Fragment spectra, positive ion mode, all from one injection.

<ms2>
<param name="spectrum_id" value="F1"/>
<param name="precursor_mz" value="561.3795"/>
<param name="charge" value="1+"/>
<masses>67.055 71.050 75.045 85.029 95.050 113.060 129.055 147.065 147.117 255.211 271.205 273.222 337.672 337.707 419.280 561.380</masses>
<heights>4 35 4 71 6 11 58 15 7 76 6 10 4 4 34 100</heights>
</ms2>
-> C33H53O7+; most likely C33H52O7 as [M+H]+. No structure assigned. Estimated probability 0.86. It comes off at 5.7 min.
Possible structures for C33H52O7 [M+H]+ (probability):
- 0.11 C=C1CCC2(OC1)OC1CC3C4CCC5CC(OC6OC(C)C(O)C(O)C6O)CCC5(C)C4CCC3(C)C1C2C (in silico)
- 0.89 other
Peak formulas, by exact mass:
- 67.055: C5H7+
- 71.050: C4H7O+
- 75.045: C3H7O2+
- 85.029: C4H5O2+
- 95.050: C6H7O+
- 113.060: C6H9O2+
- 129.055: C6H9O3+
- 147.065: C6H11O4+
- 147.117: C11H15+
- 255.211: C19H27+
- 271.205: C19H27O+
- 273.222: C19H29O+
- 419.280: C25H39O5+
- 561.380: C33H53O7+ precursor

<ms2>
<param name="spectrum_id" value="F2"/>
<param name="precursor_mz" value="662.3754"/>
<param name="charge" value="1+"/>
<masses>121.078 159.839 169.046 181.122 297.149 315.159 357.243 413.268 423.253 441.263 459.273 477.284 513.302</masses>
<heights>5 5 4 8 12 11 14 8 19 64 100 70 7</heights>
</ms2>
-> Ion formula C32H56NO13+; adduct and structure open. A better scan would help confirm this. Some main peaks are unassigned, so the spectrum may be mixed. It comes off at 5.8 min.

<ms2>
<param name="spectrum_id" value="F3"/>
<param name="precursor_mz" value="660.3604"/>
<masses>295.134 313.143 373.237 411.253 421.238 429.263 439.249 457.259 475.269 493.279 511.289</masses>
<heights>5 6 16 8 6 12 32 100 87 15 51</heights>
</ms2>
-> Ion formula C32H54NO13+; adduct and structure open. A better scan would help confirm this. Some main peaks are unassigned, so the spectrum may be mixed. It comes off at 5.8 min.

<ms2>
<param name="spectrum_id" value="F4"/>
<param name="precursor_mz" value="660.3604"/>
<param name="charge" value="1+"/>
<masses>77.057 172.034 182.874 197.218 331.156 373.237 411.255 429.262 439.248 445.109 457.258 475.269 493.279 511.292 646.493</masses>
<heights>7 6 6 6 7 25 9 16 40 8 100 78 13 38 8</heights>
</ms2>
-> Best ion formula, uncertain: C32H54NO13+. A better scan would help confirm this. Some main peaks are unassigned, so the spectrum may be mixed. It comes off at 5.8 min.

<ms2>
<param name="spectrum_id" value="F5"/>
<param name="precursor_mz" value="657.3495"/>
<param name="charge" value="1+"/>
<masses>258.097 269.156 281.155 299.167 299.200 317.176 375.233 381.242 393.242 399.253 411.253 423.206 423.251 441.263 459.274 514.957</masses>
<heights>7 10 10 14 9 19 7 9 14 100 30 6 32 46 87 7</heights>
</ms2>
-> Ion formula C33H53O13+; adduct and structure open. A better scan would help confirm this. Estimated probability 0.98. It comes off at 5.8 min.
Peak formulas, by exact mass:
- 299.200: C20H27O2+
- 399.253: C25H35O4+
- 459.274: C27H39O6+

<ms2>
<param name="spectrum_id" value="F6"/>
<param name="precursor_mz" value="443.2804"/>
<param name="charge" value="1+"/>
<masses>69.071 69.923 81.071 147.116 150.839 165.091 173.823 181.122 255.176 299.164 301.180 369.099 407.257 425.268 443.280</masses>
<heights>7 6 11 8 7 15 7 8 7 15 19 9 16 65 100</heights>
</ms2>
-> Tentative formulas, best first: C27H39O5+ (49% of fragment height). Under C27H39O5+: assigned ions: 425.268 C27H37O4+, 407.257 C27H35O3+, 301.180 C19H25O3+, 299.164 C19H23O3+, 181.122 C11H17O2+, 165.091 C10H13O2+, 147.116 C11H15+, 81.071 C6H9+, 69.071 C5H9+. It comes off at 5.9 min.

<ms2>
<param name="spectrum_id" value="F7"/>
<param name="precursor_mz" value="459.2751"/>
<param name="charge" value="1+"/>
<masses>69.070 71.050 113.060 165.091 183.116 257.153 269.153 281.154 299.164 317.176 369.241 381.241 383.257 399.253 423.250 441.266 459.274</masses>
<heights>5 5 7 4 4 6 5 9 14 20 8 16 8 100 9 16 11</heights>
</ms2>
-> Best ion formula, uncertain: C27H39O6+. May be an in-source fragment. Estimated probability 0.69. It comes off at 5.9 min.
Peak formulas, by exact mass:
- 69.070: C5H9+
- 71.050: C4H7O+
- 113.060: C6H9O2+
- 165.091: C10H13O2+
- 183.116: C14H15+
- 257.153: C17H21O2+
- 269.153: C18H21O2+
- 281.154: C19H21O2+
- 299.164: C19H23O3+
- 383.257: C25H35O3+ (C2H4O3 lost)
- 399.253: C25H35O4+ (C2H4O2 lost)
- 459.274: C27H39O6+ precursor

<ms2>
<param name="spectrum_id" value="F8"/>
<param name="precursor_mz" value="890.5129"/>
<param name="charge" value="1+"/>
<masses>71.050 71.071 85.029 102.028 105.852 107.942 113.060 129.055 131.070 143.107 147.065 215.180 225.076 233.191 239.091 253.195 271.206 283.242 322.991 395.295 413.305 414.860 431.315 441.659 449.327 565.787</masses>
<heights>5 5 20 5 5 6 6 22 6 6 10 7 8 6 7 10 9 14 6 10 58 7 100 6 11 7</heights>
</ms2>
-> C44H76NO17+; most likely C44H72O17 as [M+NH4]+. No structure assigned. Class: Steroids and steroid derivatives. Estimated probability 0.88. It comes off at 5.9 min.
Peak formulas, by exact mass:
- 71.050: C4H7O+
- 85.029: C4H5O2+
- 113.060: C6H9O2+
- 129.055: C6H9O3+
- 131.070: C6H11O3+
- 143.107: C8H15O2+
- 147.065: C6H11O4+
- 215.180: C16H23+
- 225.076: C11H13O5+
- 233.191: C16H25O+
- 239.091: C12H15O5+
- 253.195: C19H25+
- 271.206: C19H27O+
- 283.242: C21H31+
- 395.295: C27H39O2+
- 413.305: C27H41O3+
- 431.315: C27H43O4+
- 449.327: C27H45O5+

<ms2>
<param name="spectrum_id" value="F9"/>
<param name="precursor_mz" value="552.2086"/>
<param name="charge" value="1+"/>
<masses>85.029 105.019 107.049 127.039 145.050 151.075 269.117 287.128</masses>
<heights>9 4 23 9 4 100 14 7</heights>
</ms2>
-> Best ion formula, uncertain: C26H34NO12+. A better scan would help confirm this. Estimated probability 0.78. It comes off at 5.9 min.
Peak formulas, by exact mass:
- 85.029: C4H5O2+
- 105.019: C3H5O4+
- 107.049: C7H7O+
- 127.039: C6H7O3+
- 145.050: C6H9O4+
- 151.075: C9H11O2+
- 269.117: C17H17O3+
- 287.128: C17H19O4+

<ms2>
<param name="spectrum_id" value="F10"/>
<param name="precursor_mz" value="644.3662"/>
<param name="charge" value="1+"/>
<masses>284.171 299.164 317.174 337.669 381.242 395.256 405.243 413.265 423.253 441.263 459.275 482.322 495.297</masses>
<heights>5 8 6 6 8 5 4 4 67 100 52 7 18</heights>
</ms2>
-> No annotation. It comes off at 5.9 min.

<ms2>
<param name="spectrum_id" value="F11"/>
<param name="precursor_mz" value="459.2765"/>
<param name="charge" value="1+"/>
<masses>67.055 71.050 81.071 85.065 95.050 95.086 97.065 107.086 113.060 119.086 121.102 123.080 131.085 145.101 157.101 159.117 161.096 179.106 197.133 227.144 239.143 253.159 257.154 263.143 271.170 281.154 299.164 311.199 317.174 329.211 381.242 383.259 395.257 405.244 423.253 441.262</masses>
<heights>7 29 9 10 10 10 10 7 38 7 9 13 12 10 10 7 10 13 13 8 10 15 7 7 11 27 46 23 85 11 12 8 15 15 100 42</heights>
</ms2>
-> Neutral losses: 3 H2O to 405.244. Low-mass fragments fit 159.117 C12H15+, 157.101 C12H13+, 145.101 C11H13+, 131.085 C10H11+, 123.080 C8H11O+, 121.102 C9H13+, 119.086 C9H11+, 113.060 C6H9O2+, 107.086 C8H11+, 97.065 C6H9O+, 95.086 C7H11+. It comes off at 5.9 min.

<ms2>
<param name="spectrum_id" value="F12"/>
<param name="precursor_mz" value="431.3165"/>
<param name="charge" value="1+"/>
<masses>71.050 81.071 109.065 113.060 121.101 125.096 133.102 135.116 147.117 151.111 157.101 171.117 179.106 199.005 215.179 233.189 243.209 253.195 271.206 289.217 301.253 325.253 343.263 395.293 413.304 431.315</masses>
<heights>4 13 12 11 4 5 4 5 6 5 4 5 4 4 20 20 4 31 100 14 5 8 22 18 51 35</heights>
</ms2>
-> C27H43O4+; most likely C27H42O4 as [M+H]+. No structure assigned. Estimated probability 0.80. It comes off at 5.9 min.
Peak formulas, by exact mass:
- 71.050: C4H7O+
- 81.071: C6H9+
- 109.065: C7H9O+
- 113.060: C6H9O2+
- 121.101: C9H13+
- 125.096: C8H13O+
- 133.102: C10H13+
- 135.116: C10H15+
- 147.117: C11H15+
- 151.111: C10H15O+
- 157.101: C12H13+
- 171.117: C13H15+
- 179.106: C11H15O2+
- 215.179: C16H23+
- 233.189: C16H25O+
- 253.195: C19H25+
- 271.206: C19H27O+
- 289.217: C19H29O2+
- 301.253: C21H33O+
- 325.253: C23H33O+
- 343.263: C23H35O2+ (C4H8O2 lost)
- 431.315: C27H43O4+ precursor

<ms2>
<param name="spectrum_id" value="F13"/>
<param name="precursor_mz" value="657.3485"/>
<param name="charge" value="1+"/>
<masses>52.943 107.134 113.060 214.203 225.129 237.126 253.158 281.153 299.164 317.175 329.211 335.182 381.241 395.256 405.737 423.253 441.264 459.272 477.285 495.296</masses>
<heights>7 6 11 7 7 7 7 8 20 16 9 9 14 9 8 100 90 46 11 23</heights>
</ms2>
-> Ion formula C33H53O13+; adduct and structure open. Some main peaks are unassigned, so the spectrum may be mixed. It comes off at 5.9 min.

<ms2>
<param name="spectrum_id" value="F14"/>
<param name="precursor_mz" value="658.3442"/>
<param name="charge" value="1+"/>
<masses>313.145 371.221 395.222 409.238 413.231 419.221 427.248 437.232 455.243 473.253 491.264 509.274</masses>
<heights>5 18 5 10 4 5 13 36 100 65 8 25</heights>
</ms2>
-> Ion formula C32H52NO13+; adduct and structure open. A better scan would help confirm this. Some main peaks are unassigned, so the spectrum may be mixed. It comes off at 6.0 min.

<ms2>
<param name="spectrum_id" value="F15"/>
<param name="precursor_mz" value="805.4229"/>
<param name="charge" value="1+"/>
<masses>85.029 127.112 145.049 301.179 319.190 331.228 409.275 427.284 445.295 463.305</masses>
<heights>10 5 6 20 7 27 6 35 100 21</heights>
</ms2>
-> C39H65O17+; most likely C39H64O17 as [M+H]+. No structure assigned. Estimated probability 0.88. It comes off at 6.0 min.
Peak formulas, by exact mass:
- 85.029: C4H5O2+
- 127.112: C8H15O+
- 145.049: C6H9O4+
- 301.179: C19H25O3+
- 331.228: C21H31O3+
- 409.275: C27H37O3+
- 427.284: C27H39O4+
- 445.295: C27H41O5+
- 463.305: C27H43O6+

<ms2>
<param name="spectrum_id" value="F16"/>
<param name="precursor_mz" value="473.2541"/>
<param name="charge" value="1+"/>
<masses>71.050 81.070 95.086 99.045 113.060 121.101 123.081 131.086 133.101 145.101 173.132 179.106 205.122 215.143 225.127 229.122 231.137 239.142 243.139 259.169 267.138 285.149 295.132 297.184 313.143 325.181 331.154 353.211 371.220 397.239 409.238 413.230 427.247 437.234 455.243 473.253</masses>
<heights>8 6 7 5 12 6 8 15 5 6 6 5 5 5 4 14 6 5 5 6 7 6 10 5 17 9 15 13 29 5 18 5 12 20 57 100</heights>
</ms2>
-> C27H37O7+; most likely C27H40O9 as [M+H-2H2O]+. No structure assigned. Class: Steroids and steroid derivatives. Estimated probability 0.83. It comes off at 6.0 min.
Peak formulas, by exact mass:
- 71.050: C4H7O+
- 81.070: C6H9+
- 95.086: C7H11+
- 99.045: C5H7O2+
- 113.060: C6H9O2+
- 121.101: C9H13+
- 123.081: C8H11O+
- 131.086: C10H11+
- 133.101: C10H13+
- 145.101: C11H13+
- 173.132: C13H17+
- 179.106: C11H15O2+
- 205.122: C13H17O2+
- 215.143: C15H19O+
- 225.127: C16H17O+
- 229.122: C15H17O2+
- 231.137: C15H19O2+
- 239.142: C17H19O+
- 243.139: C16H19O2+
- 259.169: C17H23O2+
- 267.138: C18H19O2+
- 285.149: C18H21O3+
- 297.184: C20H25O2+
- 313.143: C19H21O4+
- 325.181: C21H25O3+
- 331.154: C19H23O5+
- 353.211: C23H29O3+
- 409.238: C26H33O4+ (CH2O2 + H2O lost)
- 427.247: C26H35O5+ (CH2O2 lost)
- 455.243: C27H35O6+ (H2O lost)
- 473.253: C27H37O7+ precursor

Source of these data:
Organism: Rohdea japonica
MS platform: Orbitrap Fusion
Sample metadata: material: leaf; setting: botanical garden, adult live plants
Data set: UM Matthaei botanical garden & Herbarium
